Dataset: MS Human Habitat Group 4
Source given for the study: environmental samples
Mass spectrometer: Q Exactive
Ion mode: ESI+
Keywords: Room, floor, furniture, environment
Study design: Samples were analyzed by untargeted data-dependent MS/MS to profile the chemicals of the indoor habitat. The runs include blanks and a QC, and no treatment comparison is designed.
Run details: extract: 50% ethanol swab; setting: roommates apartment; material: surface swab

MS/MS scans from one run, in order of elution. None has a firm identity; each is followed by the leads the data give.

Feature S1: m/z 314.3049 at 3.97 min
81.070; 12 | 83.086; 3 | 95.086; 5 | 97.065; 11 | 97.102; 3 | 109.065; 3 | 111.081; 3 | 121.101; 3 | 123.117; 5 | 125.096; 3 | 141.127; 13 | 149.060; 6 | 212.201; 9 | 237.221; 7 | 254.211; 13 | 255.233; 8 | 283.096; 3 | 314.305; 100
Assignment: Tentative composition C19H40NO2+.
Fragment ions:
- 314.305 = precursor
- 237.221 = C16H29O+
- 212.201 = C13H26NO+
- 141.127 = C9H17O+
- 125.096 = C8H13O+
- 123.117 = C9H15+
- 121.101 = C9H13+
- 111.081 = C7H11O+
- 109.065 = C7H9O+
- 97.102 = C7H13+
- 97.065 = C6H9O+
- 95.086 = C7H11+
- 83.086 = C6H11+
- 81.070 = C6H9+

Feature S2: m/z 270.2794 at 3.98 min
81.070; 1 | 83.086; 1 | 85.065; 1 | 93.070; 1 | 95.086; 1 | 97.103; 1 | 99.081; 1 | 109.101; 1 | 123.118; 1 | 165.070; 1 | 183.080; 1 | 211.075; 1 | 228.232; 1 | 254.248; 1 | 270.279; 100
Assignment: Tentative composition C17H36NO+.
Fragment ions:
- 270.279 = precursor
- 254.248 = C16H32NO+
- 228.232 = C14H30NO+
- 109.101 = C8H13+
- 99.081 = C6H11O+
- 95.086 = C7H11+
- 93.070 = C7H9+
- 85.065 = C5H9O+
- 83.086 = C6H11+
- 81.070 = C6H9+

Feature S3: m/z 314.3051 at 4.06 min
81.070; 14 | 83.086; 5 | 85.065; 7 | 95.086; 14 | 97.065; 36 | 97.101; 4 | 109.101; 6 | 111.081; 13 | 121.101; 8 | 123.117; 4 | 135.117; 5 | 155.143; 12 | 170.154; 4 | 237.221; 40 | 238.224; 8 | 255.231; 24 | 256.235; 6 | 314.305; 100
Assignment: Tentative composition C19H40NO2+.
Fragment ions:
- 314.305 = precursor
- 255.231 = C16H31O2+
- 237.221 = C16H29O+
- 170.154 = C10H20NO+
- 155.143 = C10H19O+
- 135.117 = C10H15+
- 123.117 = C9H15+
- 121.101 = C9H13+
- 111.081 = C7H11O+
- 109.101 = C8H13+
- 97.101 = C7H13+
- 97.065 = C6H9O+
- 95.086 = C7H11+
- 85.065 = C5H9O+
- 83.086 = C6H11+
- 81.070 = C6H9+

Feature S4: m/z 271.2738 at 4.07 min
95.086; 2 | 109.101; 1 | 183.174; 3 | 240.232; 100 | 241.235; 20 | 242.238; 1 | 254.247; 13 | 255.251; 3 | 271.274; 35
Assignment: Tentatively N-[3-(methylamino)propyl]dodecanamide, CCCCCCCCCCCC(=O)NCCCNC or a related isomer (C16H34N2O, [M+H]+).
Fragment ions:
- 271.274 = precursor
- 254.247 = C16H32NO+
- 240.232 = C15H30NO+
Possible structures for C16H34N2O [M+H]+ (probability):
- N-[3-(methylamino)propyl]dodecanamide, CCCCCCCCCCCC(=O)NCCCNC (66%)
- not listed (34%)

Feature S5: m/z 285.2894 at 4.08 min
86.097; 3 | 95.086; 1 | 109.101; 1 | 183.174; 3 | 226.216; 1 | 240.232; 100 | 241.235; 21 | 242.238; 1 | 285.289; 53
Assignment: [M+H]+ of C17H36N2O; probably N-[3-(Dimethylamino)propyl]dodecanamide, CCCCCCCCCCCC(=O)NCCCN(C)C or a near isomer. Likely class: Fatty Acyls.
Fragment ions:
- 285.289 = precursor
- 240.232 = C15H30NO+
Possible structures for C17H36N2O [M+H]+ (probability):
- N-[3-(Dimethylamino)propyl]dodecanamide, CCCCCCCCCCCC(=O)NCCCN(C)C (74%)
- not listed (26%)

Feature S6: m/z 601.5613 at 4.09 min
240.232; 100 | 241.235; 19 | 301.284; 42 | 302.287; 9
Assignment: Tentative composition C34H73N4O4+.
Fragment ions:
- 301.284 = C17H37N2O2+
- 240.232 = C15H30NO+
Possible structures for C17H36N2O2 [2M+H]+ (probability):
- lauramidopropyl dimethylamine oxide, CCCCCCCCCCCC(=O)NCCC[N+](C)(C)[O-] (30%)
- not listed (70%)

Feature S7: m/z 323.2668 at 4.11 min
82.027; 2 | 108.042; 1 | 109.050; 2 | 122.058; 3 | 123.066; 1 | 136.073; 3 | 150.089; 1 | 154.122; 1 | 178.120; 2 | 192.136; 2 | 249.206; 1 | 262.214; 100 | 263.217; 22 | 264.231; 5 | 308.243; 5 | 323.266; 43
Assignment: Tentatively lauramidopropyl dimethylamine oxide, CCCCCCCCCCCC(=O)NCCC[N+](C)(C)[O-] or a related isomer (C17H36N2O2, [M+Na]+). Likely class: Fatty Acyls. This ion alone may not settle the call.
Fragment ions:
- 323.266 = precursor
- 264.231 = C15H31NNaO+
- 262.214 = C15H29NNaO+

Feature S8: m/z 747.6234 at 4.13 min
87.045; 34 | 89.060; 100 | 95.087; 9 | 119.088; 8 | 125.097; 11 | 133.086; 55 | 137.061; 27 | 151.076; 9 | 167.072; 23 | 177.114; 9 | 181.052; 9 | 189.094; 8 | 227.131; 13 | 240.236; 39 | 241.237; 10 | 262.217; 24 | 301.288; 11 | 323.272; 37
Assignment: By mass alone: 133.086 C6H13O3+, 89.060 C4H9O2+. Often a marker: 133.086 (polyethylene glycol unit), 89.060 (polyethylene glycol unit); isomers are possible.

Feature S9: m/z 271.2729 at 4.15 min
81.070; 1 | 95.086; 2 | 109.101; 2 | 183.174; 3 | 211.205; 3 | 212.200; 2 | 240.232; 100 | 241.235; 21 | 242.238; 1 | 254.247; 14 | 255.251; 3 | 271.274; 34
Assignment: Tentatively N-[3-(methylamino)propyl]dodecanamide, CCCCCCCCCCCC(=O)NCCCNC or a related isomer (C16H34N2O, [M+H]+).
Fragment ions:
- 271.274 = precursor
- 254.247 = C16H32NO+
- 240.232 = C15H30NO+
Possible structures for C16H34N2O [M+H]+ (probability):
- N-[3-(methylamino)propyl]dodecanamide, CCCCCCCCCCCC(=O)NCCCNC (66%)
- not listed (34%)

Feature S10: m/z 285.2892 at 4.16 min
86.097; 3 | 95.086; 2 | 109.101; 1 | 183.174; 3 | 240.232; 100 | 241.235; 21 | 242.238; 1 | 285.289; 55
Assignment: [M+H]+ of C17H36N2O; probably N-[3-(Dimethylamino)propyl]dodecanamide, CCCCCCCCCCCC(=O)NCCCN(C)C or a near isomer. Likely class: Fatty Acyls.
Fragment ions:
- 285.289 = precursor
- 240.232 = C15H30NO+
Possible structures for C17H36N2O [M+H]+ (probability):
- N-[3-(Dimethylamino)propyl]dodecanamide, CCCCCCCCCCCC(=O)NCCCN(C)C (74%)
- not listed (26%)

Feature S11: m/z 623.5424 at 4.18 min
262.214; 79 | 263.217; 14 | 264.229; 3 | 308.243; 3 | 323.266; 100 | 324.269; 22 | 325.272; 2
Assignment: Tentative composition C34H72N4NaO4+.
Fragment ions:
- 262.214 = C15H29NNaO+

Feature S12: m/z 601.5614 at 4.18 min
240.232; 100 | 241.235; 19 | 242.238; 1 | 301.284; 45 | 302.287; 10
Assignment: Tentative composition C34H73N4O4+.
Fragment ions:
- 301.284 = C17H37N2O2+
- 240.232 = C15H30NO+
Possible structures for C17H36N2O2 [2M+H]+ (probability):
- lauramidopropyl dimethylamine oxide, CCCCCCCCCCCC(=O)NCCC[N+](C)(C)[O-] (30%)
- not listed (70%)

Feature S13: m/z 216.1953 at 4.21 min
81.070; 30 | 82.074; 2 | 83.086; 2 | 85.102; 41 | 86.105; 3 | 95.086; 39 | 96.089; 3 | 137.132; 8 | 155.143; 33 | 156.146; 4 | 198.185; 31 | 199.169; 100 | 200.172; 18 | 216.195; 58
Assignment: Tentatively NAE 10:0, CCCCCCCCCC(=O)NCCO or a related isomer (C12H25NO2, [M+H]+). Likely class: Organonitrogen compounds.
Fragment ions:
- 216.195 = precursor
- 199.169 = C12H23O2+
- 198.185 = C12H24NO+
- 155.143 = C10H19O+
- 137.132 = C10H17+
- 95.086 = C7H11+
- 85.102 = C6H13+
- 81.070 = C6H9+
Possible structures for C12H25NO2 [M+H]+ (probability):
- NAE 10:0, CCCCCCCCCC(=O)NCCO (39%)
- 2-aminoethyl decanoate, CCCCCCCCCC(=O)OCCN (7%)
- not listed (54%)

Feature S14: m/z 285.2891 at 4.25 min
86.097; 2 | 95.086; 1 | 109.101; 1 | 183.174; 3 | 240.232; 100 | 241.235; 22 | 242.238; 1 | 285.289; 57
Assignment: [M+H]+ of C17H36N2O; probably N-[3-(Dimethylamino)propyl]dodecanamide, CCCCCCCCCCCC(=O)NCCCN(C)C or a near isomer.
Fragment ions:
- 285.289 = precursor
- 240.232 = C15H30NO+
Possible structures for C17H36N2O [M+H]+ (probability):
- N-[3-(Dimethylamino)propyl]dodecanamide, CCCCCCCCCCCC(=O)NCCCN(C)C (74%)
- not listed (26%)

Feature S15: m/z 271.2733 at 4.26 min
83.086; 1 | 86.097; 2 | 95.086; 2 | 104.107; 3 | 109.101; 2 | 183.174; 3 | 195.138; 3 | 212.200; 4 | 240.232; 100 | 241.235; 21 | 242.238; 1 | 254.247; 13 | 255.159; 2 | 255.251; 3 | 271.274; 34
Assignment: Tentatively N-[3-(methylamino)propyl]dodecanamide, CCCCCCCCCCCC(=O)NCCCNC or a related isomer (C16H34N2O, [M+H]+).
Fragment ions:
- 271.274 = precursor
- 254.247 = C16H32NO+
- 240.232 = C15H30NO+
- 212.200 = C13H26NO+
Possible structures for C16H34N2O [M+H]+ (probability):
- N-[3-(methylamino)propyl]dodecanamide, CCCCCCCCCCCC(=O)NCCCNC (65%)
- not listed (35%)

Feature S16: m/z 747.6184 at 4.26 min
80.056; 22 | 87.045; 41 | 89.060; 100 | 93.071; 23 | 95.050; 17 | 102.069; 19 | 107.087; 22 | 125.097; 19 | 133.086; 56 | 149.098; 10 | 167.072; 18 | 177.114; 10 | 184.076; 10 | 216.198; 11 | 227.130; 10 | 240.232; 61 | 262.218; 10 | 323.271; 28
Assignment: By mass alone: 133.086 C6H13O3+, 89.060 C4H9O2+, 87.045 C4H7O2+. Often a marker: 133.086 (polyethylene glycol unit), 89.060 (polyethylene glycol unit); isomers are possible.

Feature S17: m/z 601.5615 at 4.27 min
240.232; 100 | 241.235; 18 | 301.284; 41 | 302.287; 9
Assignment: Tentative composition C34H73N4O4+.
Fragment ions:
- 301.284 = C17H37N2O2+
- 240.232 = C15H30NO+
Possible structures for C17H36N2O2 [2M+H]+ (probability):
- lauramidopropyl dimethylamine oxide, CCCCCCCCCCCC(=O)NCCC[N+](C)(C)[O-] (30%)
- not listed (70%)

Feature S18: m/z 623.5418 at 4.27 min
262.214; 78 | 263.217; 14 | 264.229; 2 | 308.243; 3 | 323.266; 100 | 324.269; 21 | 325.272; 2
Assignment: Tentative composition C34H72N4NaO4+.
Fragment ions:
- 262.214 = C15H29NNaO+

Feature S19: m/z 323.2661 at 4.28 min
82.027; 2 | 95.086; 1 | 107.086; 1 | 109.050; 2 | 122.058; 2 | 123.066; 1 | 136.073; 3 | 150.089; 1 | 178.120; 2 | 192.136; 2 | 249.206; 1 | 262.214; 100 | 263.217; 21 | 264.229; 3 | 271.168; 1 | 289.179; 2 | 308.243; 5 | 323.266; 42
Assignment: [M+Na]+ of C17H36N2O2; probably lauramidopropyl dimethylamine oxide, CCCCCCCCCCCC(=O)NCCC[N+](C)(C)[O-] or a near isomer. Likely class: Fatty Acyls. This ion alone may not settle the call.
Fragment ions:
- 323.266 = precursor
- 262.214 = C15H29NNaO+

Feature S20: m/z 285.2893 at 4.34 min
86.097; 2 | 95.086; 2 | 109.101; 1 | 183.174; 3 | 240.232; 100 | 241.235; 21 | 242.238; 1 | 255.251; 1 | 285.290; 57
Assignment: [M+H]+ of C17H36N2O; probably N-[3-(Dimethylamino)propyl]dodecanamide, CCCCCCCCCCCC(=O)NCCCN(C)C or a near isomer. Likely class: Fatty Acyls.
Fragment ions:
- 285.290 = precursor
- 240.232 = C15H30NO+
Possible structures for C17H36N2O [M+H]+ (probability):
- N-[3-(Dimethylamino)propyl]dodecanamide, CCCCCCCCCCCC(=O)NCCCN(C)C (74%)
- not listed (26%)

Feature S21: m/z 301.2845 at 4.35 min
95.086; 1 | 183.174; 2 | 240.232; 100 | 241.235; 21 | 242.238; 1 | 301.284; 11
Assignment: [M+H]+ of C17H36N2O2; probably lauramidopropyl dimethylamine oxide, CCCCCCCCCCCC(=O)NCCC[N+](C)(C)[O-] or a near isomer. Likely class: Fatty Acyls.
Fragment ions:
- 301.284 = precursor
- 240.232 = C15H30NO+
Possible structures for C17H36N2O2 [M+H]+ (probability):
- lauramidopropyl dimethylamine oxide, CCCCCCCCCCCC(=O)NCCC[N+](C)(C)[O-] (76%)
- not listed (24%)

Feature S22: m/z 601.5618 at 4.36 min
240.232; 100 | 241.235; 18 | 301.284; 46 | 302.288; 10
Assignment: Tentative composition C34H73N4O4+.
Fragment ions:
- 301.284 = C17H37N2O2+
- 240.232 = C15H30NO+
Possible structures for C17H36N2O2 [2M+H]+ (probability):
- lauramidopropyl dimethylamine oxide, CCCCCCCCCCCC(=O)NCCC[N+](C)(C)[O-] (30%)
- not listed (70%)

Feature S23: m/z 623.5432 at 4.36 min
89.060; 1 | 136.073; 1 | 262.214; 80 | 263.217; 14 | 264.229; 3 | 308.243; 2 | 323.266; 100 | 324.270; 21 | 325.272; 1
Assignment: Tentative composition C34H72N4NaO4+.
Fragment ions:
- 262.214 = C15H29NNaO+

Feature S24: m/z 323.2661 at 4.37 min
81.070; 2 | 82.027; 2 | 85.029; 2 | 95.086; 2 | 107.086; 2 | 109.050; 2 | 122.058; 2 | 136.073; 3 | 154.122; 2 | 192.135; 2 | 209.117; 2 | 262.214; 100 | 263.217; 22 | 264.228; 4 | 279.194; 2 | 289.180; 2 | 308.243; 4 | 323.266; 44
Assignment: [M+Na]+ of C17H36N2O2; probably lauramidopropyl dimethylamine oxide, CCCCCCCCCCCC(=O)NCCC[N+](C)(C)[O-] or a near isomer. Likely class: Fatty Acyls. This ion alone may not settle the call.
Fragment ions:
- 323.266 = precursor
- 262.214 = C15H29NNaO+

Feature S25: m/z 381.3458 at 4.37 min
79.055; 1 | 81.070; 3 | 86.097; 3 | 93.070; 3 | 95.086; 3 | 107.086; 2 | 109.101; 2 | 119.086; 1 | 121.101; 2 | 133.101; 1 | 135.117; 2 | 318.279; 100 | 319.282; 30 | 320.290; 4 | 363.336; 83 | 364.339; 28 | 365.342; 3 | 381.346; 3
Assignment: Neutral losses: H2O to 363.336. Formula candidates: C23H45N2O2+ (73% of fragment height). Assuming C23H45N2O2+: peaks explained: 363.336 C23H43N2O+, 318.279 C21H36NO+.
